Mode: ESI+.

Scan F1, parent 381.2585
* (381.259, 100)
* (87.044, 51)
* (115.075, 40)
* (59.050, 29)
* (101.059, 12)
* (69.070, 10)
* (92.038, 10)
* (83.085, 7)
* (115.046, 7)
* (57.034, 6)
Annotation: Low-mass fragments fit 115.075 C6H11O2+, 101.059 C5H9O2+, 87.044 C4H7O2+, 83.085 C6H11+, 69.070 C5H9+, 59.050 C3H7O+, 57.034 C3H5O+. Ranked ion formulas (unconfirmed): C18H41N2O2S2+ 0.31; C20H38NaO5+ 0.14. Retention 960 s.

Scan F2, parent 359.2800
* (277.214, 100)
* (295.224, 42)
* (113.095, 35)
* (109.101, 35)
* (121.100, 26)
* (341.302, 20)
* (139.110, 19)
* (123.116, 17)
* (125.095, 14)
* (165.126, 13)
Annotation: Low-mass fragments fit 123.116 C9H15+, 121.100 C9H13+, 113.095 C7H13O+, 109.101 C8H13+. Retention 961 s.

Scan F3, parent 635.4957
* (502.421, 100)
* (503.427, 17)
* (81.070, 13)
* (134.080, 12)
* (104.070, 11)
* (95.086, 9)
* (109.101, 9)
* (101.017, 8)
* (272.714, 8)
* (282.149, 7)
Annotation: Low-mass fragments fit 134.080 C5H12NO3+, 109.101 C8H13+, 104.070 C4H10NO2+, 95.086 C7H11+, 81.070 C6H9+. Ranked ion formulas (unconfirmed): C37H67N2O6+ 0.46; C34H71N2O6S+ 0.09. Retention 963 s.

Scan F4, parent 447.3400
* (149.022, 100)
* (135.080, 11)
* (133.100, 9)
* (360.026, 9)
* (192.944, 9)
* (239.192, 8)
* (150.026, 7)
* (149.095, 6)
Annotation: Low-mass fragments fit 149.095 C10H13O+, 135.080 C9H11O+, 133.100 C10H13+. Retention 963 s.

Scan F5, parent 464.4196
* (71.086, 100) C5H11+
* (57.070, 85) C4H9+
* (82.989, 67) H4O3P+
* (85.101, 60) C6H13+
* (72.089, 5)
* (74.097, 5)
* (86.104, 4)
* (69.070, 4) C5H9+
Annotation: Best ion formula, uncertain: C26H59NO3P+. This ion alone may not settle the call. Retention 966 s.

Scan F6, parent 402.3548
* (104.070, 100) C4H10NO2+
* (86.060, 32) C4H8NO+
* (92.044, 14)
* (122.080, 11) C4H12NO3+
* (56.050, 10) C3H6N+
* (73.029, 8) C3H5O2+
* (147.063, 7)
* (253.816, 7)
* (128.946, 6)
* (111.117, 6) C8H15+
Annotation: Best ion formula, uncertain: C23H48NO4+. Retention 968 s.

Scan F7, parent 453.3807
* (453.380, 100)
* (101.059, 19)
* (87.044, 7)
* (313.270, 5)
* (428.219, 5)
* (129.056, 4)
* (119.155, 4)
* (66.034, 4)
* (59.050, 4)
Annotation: Low-mass fragments fit 101.059 C5H9O2+, 87.044 C4H7O2+, 66.034 C4H4N+. Retention 970 s.

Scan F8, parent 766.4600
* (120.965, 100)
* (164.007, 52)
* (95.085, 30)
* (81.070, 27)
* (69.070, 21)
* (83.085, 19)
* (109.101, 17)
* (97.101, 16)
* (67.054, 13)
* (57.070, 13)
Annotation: Low-mass fragments fit 109.101 C8H13+, 97.101 C7H13+, 95.085 C7H11+, 83.085 C6H11+, 81.070 C6H9+, 69.070 C5H9+, 67.054 C5H7+, 57.070 C4H9+. Retention 972 s.

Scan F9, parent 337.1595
* (101.059, 100) C5H9O2+
* (87.044, 50) C4H7O2+
* (59.049, 44) C3H7O+
* (337.160, 34) C16H26NaO6+ precursor
* (95.060, 24)
* (149.069, 23)
* (107.966, 10)
* (171.842, 8)
* (214.031, 7)
* (113.915, 7)
Annotation: Likely formula C16H26O6 ([M+Na]+, ion C16H26NaO6+). This ion alone may not settle the call. Retention 973 s.

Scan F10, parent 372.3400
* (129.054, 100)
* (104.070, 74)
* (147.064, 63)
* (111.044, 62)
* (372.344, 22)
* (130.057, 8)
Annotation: Low-mass fragments fit 111.044 C6H7O2+, 104.070 C4H10NO2+. Retention 974 s.

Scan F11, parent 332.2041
* (149.059, 100) C9H9O2+ loss of C7H21NO4
* (213.110, 81) C11H17O4+ loss of C5H13NO2
* (121.064, 62) C8H9O+
* (195.100, 53)
* (93.070, 50) C7H9+
* (167.105, 46) C10H15O2+ loss of C6H15NO4
* (98.984, 32)
* (223.095, 31)
* (241.142, 21) C13H21O4+ loss of C3H9NO2
* (269.135, 17)
Annotation: Best ion formula, uncertain: C16H30NO6+. Retention 974 s.

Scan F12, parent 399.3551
* (296.292, 100) C19H38NO+ loss of C4H9NO2
* (297.296, 25)
* (104.070, 11) C4H10NO2+
* (73.029, 5) C3H5O2+
Annotation: Likely pendecamaine, CCCCCCCCCCCCCCCC(=O)NCCC[N+](C)(C)CC(=O)[O-] or a close isomer (C23H46N2O3, [M+H]+). Retention 976 s.
Possible structures for C23H46N2O3 [M+H]+ (probability): pendecamaine, CCCCCCCCCCCCCCCC(=O)NCCC[N+](C)(C)CC(=O)[O-] 0.80 | not listed 0.20

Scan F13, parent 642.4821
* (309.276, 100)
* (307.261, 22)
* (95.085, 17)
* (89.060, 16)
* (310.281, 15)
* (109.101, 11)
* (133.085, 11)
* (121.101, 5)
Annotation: Low-mass fragments fit 109.101 C8H13+, 95.085 C7H11+, 89.060 C4H9O2+. Commonly read as 89.060 (polyethylene glycol unit), though other structures fit. Retention 986 s.

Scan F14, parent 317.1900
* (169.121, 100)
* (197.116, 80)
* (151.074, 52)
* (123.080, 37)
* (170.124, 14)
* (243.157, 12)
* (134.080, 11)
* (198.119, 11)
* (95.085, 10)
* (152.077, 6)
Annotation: Low-mass fragments fit 134.080 C5H12NO3+, 123.080 C8H11O+, 95.085 C7H11+. Retention 990 s.

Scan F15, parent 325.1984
* (209.115, 100) C12H17O3+ loss of C6H12O2
* (237.110, 45) C13H17O4+ loss of C5H12O
* (98.984, 33)
* (210.119, 17)
* (59.050, 8) C3H7O+
* (57.070, 8) C4H9+
* (238.114, 7)
* (153.053, 7) C8H9O3+ loss of C10H20O2
* (181.048, 5) C9H9O4+ loss of C9H20O
* (115.038, 4) C5H7O3+
Annotation: Likely formula C18H28O5 ([M+H]+, ion C18H29O5+). Retention 996 s.

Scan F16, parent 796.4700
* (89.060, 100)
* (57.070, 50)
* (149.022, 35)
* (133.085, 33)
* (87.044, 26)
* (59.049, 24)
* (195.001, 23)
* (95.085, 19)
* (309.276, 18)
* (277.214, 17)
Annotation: Low-mass fragments fit 133.085 C6H13O3+, 95.085 C7H11+, 89.060 C4H9O2+, 87.044 C4H7O2+, 59.049 C3H7O+, 57.070 C4H9+. Commonly read as 133.085 (polyethylene glycol unit), 89.060 (polyethylene glycol unit), though other structures fit. Retention 1000 s.

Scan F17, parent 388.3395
* (129.054, 100) C6H9O3+
* (147.064, 71) C6H11O4+
* (101.059, 52) C5H9O2+
* (111.043, 48) C6H7O2+
* (71.086, 31) C5H11+
* (57.070, 26) C4H9+
* (89.060, 14)
* (130.057, 10)
* (92.044, 8)
* (133.085, 5)
Annotation: Best ion formula, uncertain: C22H46NO4+. This ion alone may not settle the call. Retention 1004 s.

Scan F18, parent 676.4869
* (495.261, 100)
* (71.086, 45) C5H11+
* (439.200, 44)
* (81.070, 38) C6H9+
* (57.070, 37) C4H9+
* (95.085, 32) C7H11+
* (109.101, 16) C8H13+
* (97.101, 14) C7H13+
* (85.101, 14) C6H13+
* (551.321, 11)
Annotation: Best ion formula, uncertain: C36H71NO8P+. This spectrum alone may not be enough to confirm it. Retention 1004 s.
Possible structures for C36H67O8P [M+NH4]+ (probability): CCCCCCC=CCCCCCCCC(=O)OCC(COP(=O)(O)OC)OC(=O)CCCCCCCC=CCCCCCC 0.37 | CCCCC=CCCCCCCCC(=O)OCC(COP(=O)(O)OC)OC(=O)CCCCCCCC=CCCCCCCCC 0.04 | CCCCCC=CCCCCCCCC(=O)OCC(COP(=O)(O)OC)OC(=O)CCCCCCCC=CCCCCCCC 0.03 | not listed 0.56

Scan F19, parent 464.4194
* (71.086, 100) C5H11+
* (57.070, 80) C4H9+
* (82.989, 67) H4O3P+
* (85.101, 60) C6H13+
* (72.089, 9)
* (92.037, 6)
* (74.097, 5)
Annotation: Best ion formula, uncertain: C26H59NO3P+. This ion alone may not settle the call. Retention 1005 s.

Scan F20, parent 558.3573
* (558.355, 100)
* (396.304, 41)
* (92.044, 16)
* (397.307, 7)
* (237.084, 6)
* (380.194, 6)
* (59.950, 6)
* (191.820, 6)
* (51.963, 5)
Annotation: Best ion formula, uncertain: C27H53NNaO9+. Retention 1012 s.

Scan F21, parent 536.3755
* (268.297, 100) C18H38N+
* (356.312, 46)
* (269.301, 21)
* (118.049, 19) C4H8NO3+
* (106.049, 15) C3H8NO3+
* (357.315, 15)
* (299.059, 8)
* (69.070, 8) C5H9+
* (98.984, 5)
* (57.070, 4) C4H9+
Annotation: A weak lead: HexCer 21:0;O3, C27H53NO9, [M+H]+. Retention 1012 s.

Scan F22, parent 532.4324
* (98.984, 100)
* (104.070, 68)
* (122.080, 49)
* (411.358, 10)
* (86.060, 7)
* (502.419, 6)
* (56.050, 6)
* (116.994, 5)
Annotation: Low-mass fragments fit 122.080 C4H12NO3+, 104.070 C4H10NO2+, 86.060 C4H8NO+, 56.050 C3H6N+. Retention 1014 s.

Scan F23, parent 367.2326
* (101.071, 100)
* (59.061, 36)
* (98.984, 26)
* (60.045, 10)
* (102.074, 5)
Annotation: Low-mass fragments fit 101.071 C4H9N2O+, 60.045 C2H6NO+, 59.061 C2H7N2+. Retention 1014 s.

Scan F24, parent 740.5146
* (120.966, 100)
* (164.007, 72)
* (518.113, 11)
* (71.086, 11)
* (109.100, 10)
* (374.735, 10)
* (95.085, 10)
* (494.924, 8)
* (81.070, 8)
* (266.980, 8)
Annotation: The ion is C39H76NNaO8P+. Much of the strong signal is not assigned to this ion. Retention 1018 s.

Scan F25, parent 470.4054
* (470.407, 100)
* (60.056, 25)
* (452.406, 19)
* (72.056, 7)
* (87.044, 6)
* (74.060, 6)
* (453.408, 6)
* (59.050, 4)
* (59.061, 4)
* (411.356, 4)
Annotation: Low-mass fragments fit 87.044 C4H7O2+, 74.060 C3H8NO+, 59.061 C2H7N2+. Retention 1018 s.

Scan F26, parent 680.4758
* (495.261, 100) C30H40O4P+ loss of C12H27N
* (439.200, 65) C26H32O4P+
* (496.266, 40)
* (95.085, 25) C7H11+
* (57.070, 24) C4H9+
* (440.198, 11) C25H31NO4P+
* (551.322, 10)
* (71.086, 9) C5H11+
* (383.138, 9) C22H24O4P+
* (85.101, 9) C6H13+
Annotation: Best ion formula, uncertain: C42H67NO4P+. This spectrum alone may not be enough to confirm it. Retention 1018 s.
Possible structures for C42H63O4P [M+NH4]+ (probability): Tris(2,4-di-tert-butylphenyl)phosphate, CC(C)(C)c1ccc(OP(=O)(Oc2ccc(C(C)(C)C)cc2C(C)(C)C)Oc2ccc(C(C)(C)C)cc2C(C)(C)C)c(C(C)(C)C)c1 0.43 | not listed 0.57

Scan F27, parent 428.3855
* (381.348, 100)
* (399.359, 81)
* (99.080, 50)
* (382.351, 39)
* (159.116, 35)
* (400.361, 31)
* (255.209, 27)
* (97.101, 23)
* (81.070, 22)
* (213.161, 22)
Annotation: Ranked ion formulas (unconfirmed): C29H50NO+ 0.83. Top candidate: [M+H]+ of C29H49NO. Assuming C29H50NO+: fragments: 399.359 C28H47O+, 381.348 C28H45+, 255.209 C19H27+, 159.116 C12H15+, 99.080 C6H11O+, 97.101 C7H13+, 81.070 C6H9+. Retention 1019 s.

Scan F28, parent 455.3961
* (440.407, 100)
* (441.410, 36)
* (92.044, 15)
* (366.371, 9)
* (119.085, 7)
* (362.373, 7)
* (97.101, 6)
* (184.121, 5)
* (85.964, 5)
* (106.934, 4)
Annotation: The ion is C30H51N2O+. A better scan would help confirm this. Much of the strong signal is not assigned to this ion. Retention 1020 s.

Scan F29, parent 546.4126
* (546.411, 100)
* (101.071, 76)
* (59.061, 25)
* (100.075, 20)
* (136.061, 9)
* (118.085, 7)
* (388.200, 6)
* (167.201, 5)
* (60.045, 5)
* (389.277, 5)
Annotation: Low-mass fragments fit 118.085 C5H12NO2+, 101.071 C4H9N2O+, 100.075 C5H10NO+, 59.061 C2H7N2+. Retention 1022 s.

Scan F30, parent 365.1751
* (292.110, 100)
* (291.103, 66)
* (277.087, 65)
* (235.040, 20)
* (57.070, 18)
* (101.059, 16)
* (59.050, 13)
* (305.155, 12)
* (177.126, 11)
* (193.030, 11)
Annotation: Precursor loses C2H4O2 to 305.155. Low-mass fragments fit 101.059 C5H9O2+, 59.050 C3H7O+, 57.070 C4H9+. Retention 1025 s.

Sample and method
Sample origin: Theonella swinhoei
Mass spectrometer: Q Exactive
This injection: strain: yellow chemotype
Dataset: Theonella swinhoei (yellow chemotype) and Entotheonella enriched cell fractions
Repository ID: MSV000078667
